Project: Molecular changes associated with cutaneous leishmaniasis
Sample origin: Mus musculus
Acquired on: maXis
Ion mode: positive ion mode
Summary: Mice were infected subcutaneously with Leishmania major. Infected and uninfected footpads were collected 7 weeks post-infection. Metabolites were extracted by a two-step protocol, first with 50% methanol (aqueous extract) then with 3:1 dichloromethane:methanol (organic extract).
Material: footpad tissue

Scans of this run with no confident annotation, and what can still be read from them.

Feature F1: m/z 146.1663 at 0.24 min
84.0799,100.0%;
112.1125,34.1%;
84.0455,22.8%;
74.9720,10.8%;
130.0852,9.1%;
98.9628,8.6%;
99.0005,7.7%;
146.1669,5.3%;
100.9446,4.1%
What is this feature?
Composition C7H20N3+; not identified further. Much of the strong signal is not assigned to this ion.

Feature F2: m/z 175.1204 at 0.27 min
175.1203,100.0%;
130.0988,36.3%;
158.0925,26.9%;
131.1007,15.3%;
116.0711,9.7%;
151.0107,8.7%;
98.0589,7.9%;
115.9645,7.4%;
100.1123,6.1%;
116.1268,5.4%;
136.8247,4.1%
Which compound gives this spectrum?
[M+H]+ of C6H14N4O2; best candidate, uncertain: Arginine, NC(N)=NCCCC(N)C(=O)O. Class: Carboxylic acids and derivatives. (p = 0.61).
Peaks:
  m/z 116.0711 C5H10NO2+ (loss of CH5N3)
  m/z 130.0988 C5H12N3O+ (loss of CH3NO)
  m/z 158.0925 C6H12N3O2+ (loss of NH3)
  m/z 175.1203 C6H15N4O2+ (precursor)
Chance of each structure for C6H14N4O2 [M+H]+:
  0.61 Arginine, NC(N)=NCCCC(N)C(=O)O
  0.05 3-N-propylpropanedihydrazide, CCCN(N)C(=O)CC(=O)NN
  0.34 something else

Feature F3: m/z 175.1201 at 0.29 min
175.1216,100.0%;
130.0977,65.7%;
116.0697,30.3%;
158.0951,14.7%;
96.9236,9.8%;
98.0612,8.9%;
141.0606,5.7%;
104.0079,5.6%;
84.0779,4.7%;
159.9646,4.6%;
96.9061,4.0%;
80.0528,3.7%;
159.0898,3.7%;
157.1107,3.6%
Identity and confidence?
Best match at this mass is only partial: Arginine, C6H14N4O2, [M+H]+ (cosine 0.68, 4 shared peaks). Ranked ion formulas (unconfirmed): C6H15N4O2+, score 0.80. If right, neutral C6H14N4O2, [M+H]+. If C6H15N4O2+: peaks explained: 159.0898 C5H11N4O2+, 130.0977 C5H12N3O+, 116.0697 C5H10NO2+, 98.0612 C5H8NO+. Precursor loses NH3 to 158.0951, CH3NO to 130.0977.

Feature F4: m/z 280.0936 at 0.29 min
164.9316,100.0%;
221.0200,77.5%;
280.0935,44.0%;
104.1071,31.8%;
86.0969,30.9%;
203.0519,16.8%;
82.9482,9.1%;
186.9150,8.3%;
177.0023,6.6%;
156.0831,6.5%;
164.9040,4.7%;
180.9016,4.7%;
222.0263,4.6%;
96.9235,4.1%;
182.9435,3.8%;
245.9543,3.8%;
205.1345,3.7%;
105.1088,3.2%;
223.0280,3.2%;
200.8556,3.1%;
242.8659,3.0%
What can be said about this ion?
Composition C8H20NNaO6P+; not identified further. Class: Glycerophospholipids. (p = 0.98).
Peaks:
  m/z 86.0969 C5H12N+
  m/z 104.1071 C5H14NO+
  m/z 221.0200 C5H11NaO6P+ (loss of C3H9N)
  m/z 280.0935 C8H20NNaO6P+ (precursor)

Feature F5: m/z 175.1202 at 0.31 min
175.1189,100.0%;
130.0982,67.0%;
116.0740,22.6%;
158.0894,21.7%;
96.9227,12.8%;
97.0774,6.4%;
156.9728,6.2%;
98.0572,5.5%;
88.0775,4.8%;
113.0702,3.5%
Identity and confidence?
Likely Arginine, NC(N)=NCCCC(N)C(=O)O (C6H14N4O2, [M+H]+). Class: Carboxylic acids and derivatives. (p = 0.87).
Peaks:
  m/z 88.0775 C4H10NO+ (loss of C2H5N3O)
  m/z 97.0774 C5H9N2+ (loss of CH6N2O2)
  m/z 113.0702 C5H9N2O+ (loss of CH6N2O)
  m/z 130.0982 C5H12N3O+ (loss of CH3NO)
  m/z 175.1189 C6H15N4O2+ (precursor)
Chance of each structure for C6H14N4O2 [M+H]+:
  0.87 Arginine, NC(N)=NCCCC(N)C(=O)O
  0.13 something else

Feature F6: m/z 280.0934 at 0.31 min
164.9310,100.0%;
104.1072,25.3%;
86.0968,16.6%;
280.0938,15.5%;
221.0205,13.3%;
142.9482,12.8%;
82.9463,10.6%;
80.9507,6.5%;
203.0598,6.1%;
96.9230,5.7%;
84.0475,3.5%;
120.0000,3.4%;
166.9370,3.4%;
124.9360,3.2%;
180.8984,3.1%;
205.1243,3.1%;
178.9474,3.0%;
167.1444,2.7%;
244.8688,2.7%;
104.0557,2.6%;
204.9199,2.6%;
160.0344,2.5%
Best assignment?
Composition C8H20NNaO6P+; not identified further. Much of the strong signal is not assigned to this ion.

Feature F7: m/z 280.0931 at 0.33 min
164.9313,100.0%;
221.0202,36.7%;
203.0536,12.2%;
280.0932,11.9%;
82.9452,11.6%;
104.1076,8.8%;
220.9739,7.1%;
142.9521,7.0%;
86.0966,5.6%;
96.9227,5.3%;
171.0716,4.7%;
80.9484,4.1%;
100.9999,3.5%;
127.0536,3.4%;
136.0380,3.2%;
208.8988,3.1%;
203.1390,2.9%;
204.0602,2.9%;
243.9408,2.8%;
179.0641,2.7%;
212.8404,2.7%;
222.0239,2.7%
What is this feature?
Composition C8H20NNaO6P+; not identified further. Much of the strong signal is not assigned to this ion.

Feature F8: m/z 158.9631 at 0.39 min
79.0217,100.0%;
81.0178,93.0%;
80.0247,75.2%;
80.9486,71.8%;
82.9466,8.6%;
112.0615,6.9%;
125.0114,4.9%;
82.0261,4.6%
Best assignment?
Reads as inorganic or metal-containing ion. A better scan would help confirm this. (p = 0.59)

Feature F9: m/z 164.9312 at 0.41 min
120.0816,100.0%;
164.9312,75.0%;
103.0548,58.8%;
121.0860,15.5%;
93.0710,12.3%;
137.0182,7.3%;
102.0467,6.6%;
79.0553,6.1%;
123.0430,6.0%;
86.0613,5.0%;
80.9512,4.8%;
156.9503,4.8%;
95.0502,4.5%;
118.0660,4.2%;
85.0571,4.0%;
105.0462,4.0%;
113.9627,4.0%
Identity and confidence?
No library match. No formula scored well.

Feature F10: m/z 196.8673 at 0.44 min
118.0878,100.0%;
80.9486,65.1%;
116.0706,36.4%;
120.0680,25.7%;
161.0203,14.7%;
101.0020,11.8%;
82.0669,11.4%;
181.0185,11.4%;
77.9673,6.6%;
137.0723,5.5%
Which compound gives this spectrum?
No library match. No formula scored well.

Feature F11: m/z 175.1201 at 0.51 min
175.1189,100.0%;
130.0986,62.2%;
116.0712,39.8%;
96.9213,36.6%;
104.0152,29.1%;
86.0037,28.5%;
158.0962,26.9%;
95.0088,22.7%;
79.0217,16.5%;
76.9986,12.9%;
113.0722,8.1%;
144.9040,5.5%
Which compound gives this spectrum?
[M+H]+ of C6H14N4O2; best candidate, uncertain: Arginine, NC(N)=NCCCC(N)C(=O)O.

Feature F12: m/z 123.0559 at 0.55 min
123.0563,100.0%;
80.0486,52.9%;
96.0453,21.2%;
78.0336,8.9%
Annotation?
Likely Nicotinamide, NC(=O)c1cccnc1 (C6H6N2O, [M+H]+). Class: Pyridines and derivatives. (p = 0.90).
Peaks:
  m/z 78.0336 C5H4N+ (loss of CH3NO)
  m/z 80.0486 C5H6N+ (loss of HNCO)
  m/z 96.0453 C5H6NO+ (loss of HCN)
  m/z 123.0563 C6H7N2O+ (precursor)
Chance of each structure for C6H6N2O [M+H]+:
  0.90 Nicotinamide, NC(=O)c1cccnc1
  0.10 something else

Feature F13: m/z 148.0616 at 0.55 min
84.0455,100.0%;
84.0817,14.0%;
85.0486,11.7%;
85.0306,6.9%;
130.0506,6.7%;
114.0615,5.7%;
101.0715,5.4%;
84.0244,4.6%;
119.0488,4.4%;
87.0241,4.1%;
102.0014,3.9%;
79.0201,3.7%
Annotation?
glutamic acid, NC(CCC(=O)O)C(=O)O; C5H9NO4, [M+H]+. No standard was run. Class: Carboxylic acids and derivatives. A better scan would help confirm this. (p = 0.91).
Peaks:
  m/z 84.0455 C4H6NO+ (loss of CH2O2 + H2O)
  m/z 130.0506 C5H8NO3+ (loss of H2O)
Chance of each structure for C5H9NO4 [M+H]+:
  0.91 glutamic acid, NC(CCC(=O)O)C(=O)O
  0.09 something else

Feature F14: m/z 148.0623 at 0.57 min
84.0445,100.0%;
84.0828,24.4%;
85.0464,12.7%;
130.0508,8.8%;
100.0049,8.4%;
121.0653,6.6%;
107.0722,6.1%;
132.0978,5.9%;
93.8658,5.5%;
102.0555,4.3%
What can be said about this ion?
[M+H]+ of C5H9NO4; best candidate, uncertain: glutamic acid, NC(CCC(=O)O)C(=O)O. Class: Carboxylic acids and derivatives. (p = 0.66).
Peaks:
  m/z 84.0445 C4H6NO+ (loss of CH2O2 + H2O)
  m/z 100.0049 C3H2NO3+ (loss of C2H8O)
  m/z 102.0555 C4H8NO2+ (loss of CH2O2)
  m/z 130.0508 C5H8NO3+ (loss of H2O)
Chance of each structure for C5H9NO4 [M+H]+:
  0.66 glutamic acid, NC(CCC(=O)O)C(=O)O
  0.03 4-amino-4-(dioxiran-3-yl)butanoic acid, NC(CCC(=O)O)C1OO1
  0.31 something else

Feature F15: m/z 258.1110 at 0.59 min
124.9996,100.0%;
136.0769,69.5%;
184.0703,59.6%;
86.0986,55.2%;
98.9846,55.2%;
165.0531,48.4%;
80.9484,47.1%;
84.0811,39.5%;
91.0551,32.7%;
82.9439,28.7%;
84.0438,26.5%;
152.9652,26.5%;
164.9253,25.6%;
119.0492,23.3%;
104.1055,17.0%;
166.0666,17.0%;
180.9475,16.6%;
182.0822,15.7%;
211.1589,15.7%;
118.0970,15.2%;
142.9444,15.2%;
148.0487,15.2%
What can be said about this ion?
Tentative composition C8H21NO6P+.

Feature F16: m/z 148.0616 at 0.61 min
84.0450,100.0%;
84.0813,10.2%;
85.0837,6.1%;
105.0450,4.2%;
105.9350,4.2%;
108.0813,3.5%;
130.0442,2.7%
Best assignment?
Likely glutamic acid, NC(CCC(=O)O)C(=O)O (C5H9NO4, [M+H]+). Class: Carboxylic acids and derivatives. (p = 0.73).
Peaks:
  m/z 84.0450 C4H6NO+ (loss of CH2O2 + H2O)
Chance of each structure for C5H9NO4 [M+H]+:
  0.73 glutamic acid, NC(CCC(=O)O)C(=O)O
  0.05 5-Hydroxy-4-oxo-norvaline, NC(CC(=O)CO)C(=O)O
  0.03 4,5-dihydroxypyrrolidine-2-carboxylic acid, O=C(O)C1CC(O)C(O)N1
  0.19 something else

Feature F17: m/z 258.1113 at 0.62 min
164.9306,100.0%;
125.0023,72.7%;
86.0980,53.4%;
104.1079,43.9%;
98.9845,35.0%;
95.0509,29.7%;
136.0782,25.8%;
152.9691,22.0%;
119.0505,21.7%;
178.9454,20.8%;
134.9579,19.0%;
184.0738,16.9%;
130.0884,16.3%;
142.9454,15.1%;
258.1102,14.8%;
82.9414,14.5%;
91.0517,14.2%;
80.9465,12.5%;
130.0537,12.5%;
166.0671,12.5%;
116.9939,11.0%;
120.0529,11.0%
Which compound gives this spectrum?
Tentative composition C8H21NO6P+. (p = 0.86).
Peaks:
  m/z 86.0980 C5H12N+
  m/z 95.0509 C6H7O+
  m/z 98.9845 H4O4P+
  m/z 104.1079 C5H14NO+
  m/z 119.0505 C8H7O+
  m/z 130.0884 C6H12NO2+
  m/z 184.0738 C5H15NO4P+ (loss of C3H6O2)
  m/z 258.1102 C8H21NO6P+ (precursor)

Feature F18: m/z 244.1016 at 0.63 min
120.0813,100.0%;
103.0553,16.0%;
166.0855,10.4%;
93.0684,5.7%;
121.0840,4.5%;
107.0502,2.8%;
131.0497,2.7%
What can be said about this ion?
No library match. Ranked ion formulas (unconfirmed): C11H18NO3S+, score 0.18.

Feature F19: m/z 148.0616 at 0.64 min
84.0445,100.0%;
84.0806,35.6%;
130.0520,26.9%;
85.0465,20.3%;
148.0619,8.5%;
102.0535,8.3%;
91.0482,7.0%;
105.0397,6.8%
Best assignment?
[M+H]+ of C5H9NO4; best candidate, uncertain: glutamic acid, NC(CCC(=O)O)C(=O)O. Class: Carboxylic acids and derivatives. A better scan would help confirm this. (p = 0.59).
Peaks:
  m/z 84.0445 C4H6NO+ (loss of CH2O2 + H2O)
  m/z 102.0535 C4H8NO2+ (loss of CH2O2)
  m/z 148.0619 C5H10NO4+ (precursor)
Chance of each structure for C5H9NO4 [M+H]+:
  0.59 glutamic acid, NC(CCC(=O)O)C(=O)O
  0.03 4-amino-4-(dioxiran-3-yl)butanoic acid, NC(CCC(=O)O)C1OO1
  0.38 something else

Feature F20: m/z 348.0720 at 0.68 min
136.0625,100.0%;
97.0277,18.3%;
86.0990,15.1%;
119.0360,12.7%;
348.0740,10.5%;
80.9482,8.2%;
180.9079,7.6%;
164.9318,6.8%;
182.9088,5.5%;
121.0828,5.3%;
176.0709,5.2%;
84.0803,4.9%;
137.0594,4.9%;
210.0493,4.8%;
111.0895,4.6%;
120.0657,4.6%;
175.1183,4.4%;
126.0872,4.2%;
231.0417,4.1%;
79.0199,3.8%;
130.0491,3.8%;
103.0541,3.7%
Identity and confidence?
[M+H]+ of C10H14N5O7P; a weak lead is adenosine 5'-monophosphate, Nc1ncnc2c1ncn2C1OC(COP(=O)(O)O)C(O)C1O or something close to it. Class: Purine nucleotides. (p = 0.61).
Peaks:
  m/z 84.0803 C5H10N+
  m/z 97.0277 C5H5O2+
  m/z 120.0657 C4H10NO3+
  m/z 348.0740 C10H15N5O7P+ (precursor)
Chance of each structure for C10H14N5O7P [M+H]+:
  0.11 adenosine 5'-monophosphate, Nc1ncnc2c1ncn2C1OC(COP(=O)(O)O)C(O)C1O
  0.06 2'-Adenylic acid, Nc1ncnc2c1ncn2C1OC(CO)C(O)C1OP(=O)(O)O
  0.05 Alpha-adenosine monophosphate, Nc1ncnc2ncn(C3OC(COP(=O)(O)O)C(O)C3O)c12
  0.05 7-(5-O-phosphono-ribofuranosyl)-7H-purin-2-amine, N=c1nc2ncn(C3OC(COP(=O)(O)O)C(O)C3O)c2c[nH]1
  0.04 3'-AMP, Nc1ncnc2c1ncn2C1OC(CO)C(OP(=O)(O)O)C1O
  0.69 something else

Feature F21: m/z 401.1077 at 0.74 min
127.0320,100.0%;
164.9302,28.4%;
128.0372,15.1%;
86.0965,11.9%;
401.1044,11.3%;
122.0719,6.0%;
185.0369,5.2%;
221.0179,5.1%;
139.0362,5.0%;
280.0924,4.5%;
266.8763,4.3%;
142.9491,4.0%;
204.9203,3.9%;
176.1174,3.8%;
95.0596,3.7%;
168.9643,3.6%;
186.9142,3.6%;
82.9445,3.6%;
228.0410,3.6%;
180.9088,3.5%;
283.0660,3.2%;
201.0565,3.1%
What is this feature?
Tentative composition C14H21N6O4S2+. (p = 0.58).
Peaks:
  m/z 86.0965 C5H12N+
  m/z 122.0719 C6H8N3+
  m/z 127.0320 C5H7N2S+
  m/z 164.9302 C3HO4S2+
  m/z 401.1044 C14H21N6O4S2+ (precursor)
Chance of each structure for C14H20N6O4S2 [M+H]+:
  0.32 Cn1cnc(CC(N)C(=O)O)c1SSc1c(CC(N)C(=O)O)ncn1C
  0.06 ovothiol A disulfide, Cn1cnc(SSc2ncn(C)c2CC(N)C(=O)O)c1CC(N)C(=O)O
  0.62 something else

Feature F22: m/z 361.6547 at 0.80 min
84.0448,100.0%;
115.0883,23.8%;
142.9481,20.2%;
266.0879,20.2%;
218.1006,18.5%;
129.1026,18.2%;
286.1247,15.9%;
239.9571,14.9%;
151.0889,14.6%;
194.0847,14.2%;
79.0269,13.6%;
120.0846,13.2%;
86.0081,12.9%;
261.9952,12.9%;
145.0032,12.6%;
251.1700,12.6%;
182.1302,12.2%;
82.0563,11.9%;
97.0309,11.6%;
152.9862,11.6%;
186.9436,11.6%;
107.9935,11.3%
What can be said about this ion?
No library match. No formula scored well. Low-mass fragments fit 115.0883 C5H11N2O+.
